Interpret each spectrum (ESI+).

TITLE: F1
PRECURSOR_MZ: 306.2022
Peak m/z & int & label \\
180.1010 & 1.00 & C10H14NO2+ \\
181.1061 & 0.27 &  \\
120.0799 & 0.26 & C8H10N+ \\
246.1807 & 0.18 &  \\
304.3027 & 0.09 &  \\
275.1866 & 0.08 &  \\
103.0602 & 0.05 &  \\
256.1941 & 0.05 &  \\
276.0713 & 0.05 &  \\
121.0834 & 0.04 &  \\
$$$$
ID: Likely Phe-C9:0, CCCCCCCCC(=O)NC(Cc1ccccc1)C(=O)O or a close isomer (C18H27NO3, [M+H]+). A better scan would help confirm this. Eluted at 340 s.
Candidates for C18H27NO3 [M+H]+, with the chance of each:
  Phe-C9:0, CCCCCCCCC(=O)NC(Cc1ccccc1)C(=O)O 27%
  something else 73%

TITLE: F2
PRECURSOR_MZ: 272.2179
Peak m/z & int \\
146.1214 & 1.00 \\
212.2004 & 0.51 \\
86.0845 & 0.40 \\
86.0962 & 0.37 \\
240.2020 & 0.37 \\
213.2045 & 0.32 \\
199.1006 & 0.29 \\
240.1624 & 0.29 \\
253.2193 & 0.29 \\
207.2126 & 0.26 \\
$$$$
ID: Composition C15H30NO3+; not identified further. A better scan would help confirm this. Some main peaks are unassigned, so the spectrum may be mixed. Eluted at 339 s.

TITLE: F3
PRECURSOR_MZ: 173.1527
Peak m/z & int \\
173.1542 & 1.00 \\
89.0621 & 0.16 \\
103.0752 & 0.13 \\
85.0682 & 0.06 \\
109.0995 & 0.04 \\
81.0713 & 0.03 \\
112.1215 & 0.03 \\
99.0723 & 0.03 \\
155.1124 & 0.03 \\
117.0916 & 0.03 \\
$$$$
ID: C10H21O2+; most likely C10H20O2 as [M+H]+. No structure assigned. Eluted at 334 s.

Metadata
Mass spectrometer: maXis
Preparation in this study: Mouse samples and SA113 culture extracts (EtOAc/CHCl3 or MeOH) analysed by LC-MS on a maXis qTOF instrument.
Run type: medium control
Extract: ethyl acetate/chloroform
Strain: SA113
Dataset: Staphylococcus aureus SA113 - Mice atopic dermatitis experiments
